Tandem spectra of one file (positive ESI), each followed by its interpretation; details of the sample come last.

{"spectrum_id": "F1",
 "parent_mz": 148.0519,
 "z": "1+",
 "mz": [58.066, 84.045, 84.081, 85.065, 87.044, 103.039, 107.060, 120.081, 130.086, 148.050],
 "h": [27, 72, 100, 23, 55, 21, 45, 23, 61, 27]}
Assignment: By mass alone: 87.044 C4H7O2+, 85.065 C5H9O+, 84.081 C5H10N+, 84.045 C4H6NO+, 58.066 C3H8N+. tR 3693 s.

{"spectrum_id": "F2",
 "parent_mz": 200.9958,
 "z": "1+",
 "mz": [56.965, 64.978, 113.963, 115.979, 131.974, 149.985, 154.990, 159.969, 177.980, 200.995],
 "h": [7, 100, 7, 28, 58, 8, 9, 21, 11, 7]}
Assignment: Likely inorganic or metal-containing ion. (p = 0.80). tR 3697 s.

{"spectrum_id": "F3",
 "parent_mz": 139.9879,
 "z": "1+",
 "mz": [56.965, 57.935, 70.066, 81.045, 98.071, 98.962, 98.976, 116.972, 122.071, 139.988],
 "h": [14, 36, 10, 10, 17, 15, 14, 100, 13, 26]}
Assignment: No confident match or formula. tR 3697 s.

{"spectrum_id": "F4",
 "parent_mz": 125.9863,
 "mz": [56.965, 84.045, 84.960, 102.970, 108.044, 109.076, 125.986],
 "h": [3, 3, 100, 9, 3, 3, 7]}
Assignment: Probably not a sample metabolite as such: calcium adduct ion, CaC3H4NO2+. (p = 0.65). tR 3698 s.

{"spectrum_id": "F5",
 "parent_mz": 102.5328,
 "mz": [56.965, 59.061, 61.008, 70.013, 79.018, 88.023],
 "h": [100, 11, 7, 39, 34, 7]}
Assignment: No annotation. tR 3701 s.

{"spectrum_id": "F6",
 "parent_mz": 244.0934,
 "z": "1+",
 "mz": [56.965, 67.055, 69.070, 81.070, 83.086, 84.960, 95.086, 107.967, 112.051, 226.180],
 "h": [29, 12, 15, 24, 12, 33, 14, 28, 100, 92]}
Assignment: Neutral losses: C5H8O4 to 112.051. By mass alone: 112.051 C4H6N3O+, 95.086 C7H11+, 83.086 C6H11+, 81.070 C6H9+, 69.070 C5H9+, 67.055 C5H7+. tR 3705 s.

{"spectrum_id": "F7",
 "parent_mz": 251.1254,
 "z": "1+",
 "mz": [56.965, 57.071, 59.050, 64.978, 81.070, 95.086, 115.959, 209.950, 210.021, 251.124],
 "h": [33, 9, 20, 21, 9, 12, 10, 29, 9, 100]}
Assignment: By mass alone: 95.086 C7H11+, 81.070 C6H9+. tR 3706 s.

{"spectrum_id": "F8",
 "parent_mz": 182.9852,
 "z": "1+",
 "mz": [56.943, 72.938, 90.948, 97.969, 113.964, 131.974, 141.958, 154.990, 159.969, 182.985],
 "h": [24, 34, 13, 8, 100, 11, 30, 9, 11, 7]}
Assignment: Likely inorganic or metal-containing ion. (p = 0.80). tR 3706 s.

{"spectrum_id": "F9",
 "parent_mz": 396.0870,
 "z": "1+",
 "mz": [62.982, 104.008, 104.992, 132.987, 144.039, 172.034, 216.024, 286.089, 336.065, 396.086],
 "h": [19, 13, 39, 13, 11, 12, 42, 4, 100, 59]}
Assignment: Neutral losses: C2H4O2 to 336.065, C6H12O6 to 216.024. tR 3706 s.

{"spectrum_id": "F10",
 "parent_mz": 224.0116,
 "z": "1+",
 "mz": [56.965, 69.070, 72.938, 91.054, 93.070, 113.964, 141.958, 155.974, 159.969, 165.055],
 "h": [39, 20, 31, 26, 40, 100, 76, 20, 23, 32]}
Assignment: Probably not a sample metabolite as such: iron adduct ion, FeC7H10N3O2+. (p = 0.94). tR 3706 s.

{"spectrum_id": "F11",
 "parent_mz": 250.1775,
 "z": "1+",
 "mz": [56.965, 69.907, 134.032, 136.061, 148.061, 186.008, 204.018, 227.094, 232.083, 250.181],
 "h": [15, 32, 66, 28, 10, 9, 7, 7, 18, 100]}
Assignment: By mass alone: 136.061 C5H6N5+. tR 3710 s.

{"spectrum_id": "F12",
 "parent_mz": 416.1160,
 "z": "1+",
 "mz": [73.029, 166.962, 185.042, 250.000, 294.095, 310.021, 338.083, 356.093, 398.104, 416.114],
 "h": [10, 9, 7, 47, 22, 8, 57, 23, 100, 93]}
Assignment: Ion C15H23NNaO11+, likely [M+Na]+ of C15H23NO11; structure open. tR 3711 s.

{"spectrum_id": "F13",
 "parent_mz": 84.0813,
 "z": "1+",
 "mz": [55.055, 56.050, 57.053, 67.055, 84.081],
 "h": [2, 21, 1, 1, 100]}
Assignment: Neutral losses: C2H4 to 56.050. By mass alone: 67.055 C5H7+. tR 3713 s.

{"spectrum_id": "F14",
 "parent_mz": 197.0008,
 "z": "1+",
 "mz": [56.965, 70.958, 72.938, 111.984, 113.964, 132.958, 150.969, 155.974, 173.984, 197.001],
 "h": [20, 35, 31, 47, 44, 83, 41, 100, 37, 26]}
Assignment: Likely inorganic or metal-containing ion. (p = 0.80). tR 3713 s.

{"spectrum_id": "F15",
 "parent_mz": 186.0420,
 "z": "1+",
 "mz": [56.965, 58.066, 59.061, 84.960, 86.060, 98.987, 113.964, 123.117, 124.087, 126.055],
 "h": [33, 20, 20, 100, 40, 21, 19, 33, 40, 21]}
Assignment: No annotation. tR 3713 s.

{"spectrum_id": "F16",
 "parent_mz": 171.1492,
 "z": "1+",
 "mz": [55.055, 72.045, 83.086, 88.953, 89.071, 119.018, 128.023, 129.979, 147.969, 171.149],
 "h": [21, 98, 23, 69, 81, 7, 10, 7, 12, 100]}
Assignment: [M+H]+ of C9H18N2O; best candidate, uncertain: 3-Cyclohexyl-1,1-dimethylurea, CN(C)C(=O)NC1CCCCC1. (p = 0.56). tR 3714 s.
Possible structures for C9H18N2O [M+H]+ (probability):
  0.56 3-Cyclohexyl-1,1-dimethylurea, CN(C)C(=O)NC1CCCCC1
  0.44 none of these
Peak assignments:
  171.149: C9H19N2O+ precursor
  89.071: C3H9N2O+ (C6H10 lost)
  83.086: C6H11+ (C3H8N2O lost)
  72.045: C3H6NO+ (C6H13N lost)
  55.055: C4H7+ (C5H12N2O lost)

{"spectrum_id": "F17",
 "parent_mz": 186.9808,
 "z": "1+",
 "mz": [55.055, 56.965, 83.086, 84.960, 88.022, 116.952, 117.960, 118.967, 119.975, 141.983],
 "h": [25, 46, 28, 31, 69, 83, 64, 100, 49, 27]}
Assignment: Likely inorganic or metal-containing ion. (p = 0.80). tR 3717 s.

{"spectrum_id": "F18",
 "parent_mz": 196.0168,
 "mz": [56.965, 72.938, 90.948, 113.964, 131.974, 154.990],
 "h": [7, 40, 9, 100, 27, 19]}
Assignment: Likely inorganic or metal-containing ion. (p = 0.80). tR 3720 s.

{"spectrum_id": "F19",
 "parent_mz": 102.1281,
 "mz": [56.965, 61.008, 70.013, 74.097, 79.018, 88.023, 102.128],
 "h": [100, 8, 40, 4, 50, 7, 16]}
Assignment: Ion formula probably C6H16N+. The call may need more than this one scan. Much of the strong signal is not assigned to this ion. tR 3721 s.

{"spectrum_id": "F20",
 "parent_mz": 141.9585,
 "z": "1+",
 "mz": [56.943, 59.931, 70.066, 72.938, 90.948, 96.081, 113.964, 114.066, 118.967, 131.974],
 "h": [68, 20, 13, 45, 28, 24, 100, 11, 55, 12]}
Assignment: Likely inorganic or metal-containing ion. (p = 0.80). tR 3721 s.

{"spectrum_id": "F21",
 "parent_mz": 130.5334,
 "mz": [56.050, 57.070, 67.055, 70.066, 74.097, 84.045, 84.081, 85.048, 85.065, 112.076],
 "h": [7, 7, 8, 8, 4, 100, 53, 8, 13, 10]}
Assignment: No annotation. tR 3722 s.

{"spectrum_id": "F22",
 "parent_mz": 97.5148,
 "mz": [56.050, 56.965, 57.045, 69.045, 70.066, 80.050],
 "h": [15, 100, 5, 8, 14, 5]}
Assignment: Unassigned. tR 3723 s.

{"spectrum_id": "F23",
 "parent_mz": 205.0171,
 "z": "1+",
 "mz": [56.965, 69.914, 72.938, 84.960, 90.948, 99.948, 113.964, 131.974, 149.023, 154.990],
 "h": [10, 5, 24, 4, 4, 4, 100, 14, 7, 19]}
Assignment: Likely inorganic or metal-containing ion. (p = 0.80). tR 3727 s.

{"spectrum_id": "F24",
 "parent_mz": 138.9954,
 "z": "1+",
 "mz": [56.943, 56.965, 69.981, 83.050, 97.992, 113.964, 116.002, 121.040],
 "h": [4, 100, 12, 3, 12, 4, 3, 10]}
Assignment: Likely inorganic or metal-containing ion. (p = 0.80). tR 3728 s.

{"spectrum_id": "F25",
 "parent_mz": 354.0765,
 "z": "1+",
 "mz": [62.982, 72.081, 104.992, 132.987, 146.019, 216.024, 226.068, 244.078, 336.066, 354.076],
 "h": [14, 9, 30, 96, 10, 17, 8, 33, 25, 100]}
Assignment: Neutral losses: H2O to 336.066. By mass alone: 72.081 C4H10N+. tR 3734 s.

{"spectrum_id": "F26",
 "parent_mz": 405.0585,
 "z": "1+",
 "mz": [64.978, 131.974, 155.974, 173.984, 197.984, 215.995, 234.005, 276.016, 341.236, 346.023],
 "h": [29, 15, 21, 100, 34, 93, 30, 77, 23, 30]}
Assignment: Neutral losses: C5H7NO3 to 276.016. tR 3737 s.

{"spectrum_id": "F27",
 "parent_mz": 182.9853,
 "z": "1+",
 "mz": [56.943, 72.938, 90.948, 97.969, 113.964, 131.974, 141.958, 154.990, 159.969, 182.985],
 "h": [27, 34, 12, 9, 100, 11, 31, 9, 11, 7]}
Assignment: Likely inorganic or metal-containing ion. (p = 0.80). tR 3739 s.

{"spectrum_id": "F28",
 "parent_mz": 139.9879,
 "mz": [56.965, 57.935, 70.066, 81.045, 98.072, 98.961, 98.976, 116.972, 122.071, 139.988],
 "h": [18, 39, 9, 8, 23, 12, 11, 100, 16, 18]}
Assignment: Unassigned. tR 3739 s.

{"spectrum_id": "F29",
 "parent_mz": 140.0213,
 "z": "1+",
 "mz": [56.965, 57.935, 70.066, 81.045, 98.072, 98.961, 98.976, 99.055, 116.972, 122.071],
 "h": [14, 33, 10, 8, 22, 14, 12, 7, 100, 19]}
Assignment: No annotation. tR 3741 s.

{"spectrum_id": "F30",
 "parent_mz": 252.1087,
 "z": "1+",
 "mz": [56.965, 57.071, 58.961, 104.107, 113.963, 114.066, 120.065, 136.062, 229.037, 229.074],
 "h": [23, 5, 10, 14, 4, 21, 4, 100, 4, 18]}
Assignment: Tentative formulas, best first: C10H14N5O3+ (score 0.29, explains 40%). By mass alone: 136.062 C5H6N5+, 114.066 C4H8N3O+, 104.107 C5H14NO+. tR 3741 s.

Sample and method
MS platform: Q Exactive Plus
Study design: Large intestine tissue from mice infected with Trypanosoma cruzi (acute stage) or uninfected was profiled by untargeted metabolomics. Infected mice were treated for 10 days with carnitine, benznidazole or vehicle to see how treatment changes the gut metabolome.
Method: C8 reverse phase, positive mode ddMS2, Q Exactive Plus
Run type: blank
Title: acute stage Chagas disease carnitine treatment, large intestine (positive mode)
